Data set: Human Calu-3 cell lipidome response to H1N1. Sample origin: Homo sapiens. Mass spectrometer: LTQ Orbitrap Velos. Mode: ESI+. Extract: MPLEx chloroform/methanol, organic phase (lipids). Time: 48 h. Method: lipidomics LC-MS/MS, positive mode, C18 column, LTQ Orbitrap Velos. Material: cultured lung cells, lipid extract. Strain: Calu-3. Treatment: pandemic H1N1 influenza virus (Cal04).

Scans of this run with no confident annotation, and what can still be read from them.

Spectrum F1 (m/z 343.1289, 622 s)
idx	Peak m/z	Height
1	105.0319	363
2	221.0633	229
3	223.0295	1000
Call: Ion formula probably C18H19N2O5+. This scan alone may not settle the call. Some main peaks are unassigned, so the spectrum may be mixed.

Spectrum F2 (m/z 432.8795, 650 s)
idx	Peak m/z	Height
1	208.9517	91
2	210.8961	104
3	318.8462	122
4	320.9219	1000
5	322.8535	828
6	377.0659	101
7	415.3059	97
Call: Likely inorganic or metal-containing ion. Confidence 0.65.

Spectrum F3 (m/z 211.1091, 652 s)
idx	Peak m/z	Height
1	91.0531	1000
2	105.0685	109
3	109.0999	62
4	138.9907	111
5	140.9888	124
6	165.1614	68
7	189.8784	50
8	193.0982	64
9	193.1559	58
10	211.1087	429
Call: Ion formula probably C8H20O4P+. This spectrum alone may not be enough to confirm it.

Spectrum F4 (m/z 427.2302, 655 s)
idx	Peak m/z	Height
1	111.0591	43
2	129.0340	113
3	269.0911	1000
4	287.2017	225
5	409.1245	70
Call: Ion formula probably C20H36NaO8+. This scan alone may not settle the call. Some main peaks are unassigned, so the spectrum may be mixed.

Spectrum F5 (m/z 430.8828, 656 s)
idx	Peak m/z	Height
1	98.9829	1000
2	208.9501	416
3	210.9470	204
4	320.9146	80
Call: Likely inorganic or metal-containing ion. Confidence 0.80.

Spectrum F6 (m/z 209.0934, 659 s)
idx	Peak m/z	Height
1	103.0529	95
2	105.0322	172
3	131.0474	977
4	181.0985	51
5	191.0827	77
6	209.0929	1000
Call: Candidate ion formulas, none certain: C13H14NaO+ 0.17. Neutral losses: C6H6 to 131.0474.

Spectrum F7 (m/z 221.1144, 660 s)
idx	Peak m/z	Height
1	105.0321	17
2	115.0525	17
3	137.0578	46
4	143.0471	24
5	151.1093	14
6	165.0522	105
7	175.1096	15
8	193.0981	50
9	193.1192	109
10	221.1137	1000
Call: Neutral losses: CO to 193.1192, CH2O2 to 175.1096, C4H8 to 165.0522.

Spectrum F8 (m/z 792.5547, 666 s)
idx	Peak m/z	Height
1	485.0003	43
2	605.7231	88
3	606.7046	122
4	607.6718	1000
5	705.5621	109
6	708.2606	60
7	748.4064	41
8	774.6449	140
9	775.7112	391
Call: Ion formula probably C45H79NO8P+. Some main peaks are unassigned, so the spectrum may be mixed.

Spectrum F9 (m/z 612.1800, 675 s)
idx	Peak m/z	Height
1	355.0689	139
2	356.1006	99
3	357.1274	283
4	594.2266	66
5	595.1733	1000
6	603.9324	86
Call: Likely siloxane background ion. This scan alone may not settle the call. Confidence 0.86.

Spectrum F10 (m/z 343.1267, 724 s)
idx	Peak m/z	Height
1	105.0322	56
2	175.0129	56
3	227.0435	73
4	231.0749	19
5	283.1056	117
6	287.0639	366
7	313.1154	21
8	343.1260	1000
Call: Neutral losses: C4H8 to 287.0639, C2H4O2 to 283.1056.

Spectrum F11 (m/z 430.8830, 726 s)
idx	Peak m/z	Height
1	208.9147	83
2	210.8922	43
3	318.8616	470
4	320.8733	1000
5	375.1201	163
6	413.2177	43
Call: Likely inorganic or metal-containing ion. This scan alone may not settle the call. Confidence 0.64.

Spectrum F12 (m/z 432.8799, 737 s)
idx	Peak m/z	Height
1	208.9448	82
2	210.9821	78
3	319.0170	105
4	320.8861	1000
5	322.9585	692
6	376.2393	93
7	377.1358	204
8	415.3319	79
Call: Likely inorganic or metal-containing ion. Confidence 0.80.

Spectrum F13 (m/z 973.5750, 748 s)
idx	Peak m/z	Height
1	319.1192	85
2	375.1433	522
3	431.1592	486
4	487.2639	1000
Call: Ion formula probably C54H82N2NaO12+. Confidence 0.51.

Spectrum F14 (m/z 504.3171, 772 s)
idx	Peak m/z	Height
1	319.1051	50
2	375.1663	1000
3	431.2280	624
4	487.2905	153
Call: Candidate ion formulas, none certain: C25H46NO9+ 0.85. Top candidate: [M+NH4]+ of C25H42O9. Assuming C25H46NO9+: peaks explained: 487.2905 C25H43O9+, 431.2280 C21H35O9+, 375.1663 C17H27O9+. Neutral losses: NH3 to 487.2905.

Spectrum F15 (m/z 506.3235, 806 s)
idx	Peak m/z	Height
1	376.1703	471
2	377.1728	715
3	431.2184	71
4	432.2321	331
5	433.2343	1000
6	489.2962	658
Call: Candidate ion formulas, none certain: C25H49NO7P+ 0.54; C27H44N3O6+ 0.39. Assuming C25H49NO7P+: assigned ions: 489.2962 C25H46O7P+, 433.2343 C21H38O7P+, 377.1728 C17H30O7P+. Neutral losses: NH3 to 489.2962.

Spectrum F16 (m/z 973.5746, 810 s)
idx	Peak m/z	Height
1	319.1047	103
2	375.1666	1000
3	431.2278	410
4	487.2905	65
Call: Ion formula probably C54H82N2NaO12+. This scan alone may not settle the call. Confidence 0.74.
Annotated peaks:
- 319.1047 C17H16N2NaO3+
- 431.2278 C21H35O9+

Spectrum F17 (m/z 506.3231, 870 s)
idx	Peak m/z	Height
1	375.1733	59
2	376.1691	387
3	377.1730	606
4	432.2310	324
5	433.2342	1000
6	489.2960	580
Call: Candidate ion formulas, none certain: C25H49NO7P+ 0.72. Assuming C25H49NO7P+: peaks explained: 489.2960 C25H46O7P+, 433.2342 C21H38O7P+, 377.1730 C17H30O7P+. Neutral losses: NH3 to 489.2960.

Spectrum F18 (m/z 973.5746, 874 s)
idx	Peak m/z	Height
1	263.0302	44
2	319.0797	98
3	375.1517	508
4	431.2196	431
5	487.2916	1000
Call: Ion formula probably C54H82N2NaO12+. Confidence 0.75.

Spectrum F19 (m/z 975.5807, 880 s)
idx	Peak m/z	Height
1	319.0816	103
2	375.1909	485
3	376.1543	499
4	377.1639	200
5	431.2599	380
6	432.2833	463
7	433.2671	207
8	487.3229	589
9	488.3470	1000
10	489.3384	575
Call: Ion formula probably C54H82N2NaO12+. What was isolated is the M+2 isotope of that ion. Confidence 0.53.

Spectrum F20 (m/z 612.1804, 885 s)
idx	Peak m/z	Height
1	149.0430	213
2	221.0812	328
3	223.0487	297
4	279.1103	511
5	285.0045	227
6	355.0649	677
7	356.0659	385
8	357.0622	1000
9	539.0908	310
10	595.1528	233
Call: Candidate ion formulas, none certain: C29H30N3O12+ 0.19. Neutral losses: NH3 to 595.1528.

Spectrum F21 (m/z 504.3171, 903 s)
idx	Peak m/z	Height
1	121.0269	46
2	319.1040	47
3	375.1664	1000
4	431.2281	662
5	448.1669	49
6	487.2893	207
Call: Candidate ion formulas, none certain: C25H46NO9+ 0.81. Top candidate: [M+NH4]+ of C25H42O9. Assuming C25H46NO9+: fragment formulas: 487.2893 C25H43O9+, 431.2281 C21H35O9+, 375.1664 C17H27O9+, 319.1040 C13H19O9+. Neutral losses: NH3 to 487.2893.

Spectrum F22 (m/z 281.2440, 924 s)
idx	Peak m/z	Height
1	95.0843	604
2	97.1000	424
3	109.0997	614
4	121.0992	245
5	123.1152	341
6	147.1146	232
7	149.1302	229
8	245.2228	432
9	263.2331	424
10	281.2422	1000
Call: Neutral losses: H2O to 263.2331, 2 H2O to 245.2228.

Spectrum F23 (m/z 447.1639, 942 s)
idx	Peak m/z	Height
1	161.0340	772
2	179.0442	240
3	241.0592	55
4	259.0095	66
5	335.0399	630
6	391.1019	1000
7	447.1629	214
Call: Candidate ion formulas, none certain: C22H24N4NaO5+ 0.13. Neutral losses: C4H8 to 391.1019.

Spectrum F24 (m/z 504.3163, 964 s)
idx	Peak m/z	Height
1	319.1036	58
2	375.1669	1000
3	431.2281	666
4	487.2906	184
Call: Candidate ion formulas, none certain: C25H46NO9+ 0.85. Top candidate: [M+NH4]+ of C25H42O9. Assuming C25H46NO9+: main product ions: 487.2906 C25H43O9+, 431.2281 C21H35O9+, 375.1669 C17H27O9+, 319.1036 C13H19O9+. Neutral losses: NH3 to 487.2906.

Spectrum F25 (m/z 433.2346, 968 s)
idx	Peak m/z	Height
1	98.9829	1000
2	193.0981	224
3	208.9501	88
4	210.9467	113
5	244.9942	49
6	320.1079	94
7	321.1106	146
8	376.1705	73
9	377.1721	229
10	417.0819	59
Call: Candidate ion formulas, none certain: C24H34KN4O+ 0.57. Top candidate: [M+K]+ of C24H34N4O. Assuming C24H34KN4O+: main product ions: 377.1721 C20H26KN4O+, 321.1106 C16H18KN4O+, 193.0981 C10H18KO+. Neutral losses: C4H8 to 377.1721.

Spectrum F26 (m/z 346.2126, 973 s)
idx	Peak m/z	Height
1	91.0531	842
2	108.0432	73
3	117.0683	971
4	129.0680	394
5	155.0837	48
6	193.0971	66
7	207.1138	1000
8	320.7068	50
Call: Ion formula probably C19H28N3O3+.

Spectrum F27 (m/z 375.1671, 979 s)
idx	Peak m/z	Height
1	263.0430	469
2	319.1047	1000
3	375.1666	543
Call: Candidate ion formulas, none certain: C16H28N2O6P+ 0.22. Neutral losses: C4H8 to 319.1047.

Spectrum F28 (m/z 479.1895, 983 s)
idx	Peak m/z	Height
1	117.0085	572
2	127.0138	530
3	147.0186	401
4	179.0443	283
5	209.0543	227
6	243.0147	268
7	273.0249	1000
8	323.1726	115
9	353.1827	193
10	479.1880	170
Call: Likely calcium adduct ion: CaC18H35N2O10+. Confidence 0.51.

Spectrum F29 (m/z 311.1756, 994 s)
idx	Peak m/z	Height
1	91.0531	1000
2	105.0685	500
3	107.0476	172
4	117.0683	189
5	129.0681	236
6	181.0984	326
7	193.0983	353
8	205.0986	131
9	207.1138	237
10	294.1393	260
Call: Ion formula probably C19H23N2O2+. This scan alone may not settle the call.

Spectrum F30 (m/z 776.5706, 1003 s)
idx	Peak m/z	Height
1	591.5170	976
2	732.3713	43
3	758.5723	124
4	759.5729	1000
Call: Ion formula probably C38H82NO14+. This scan alone may not settle the call.
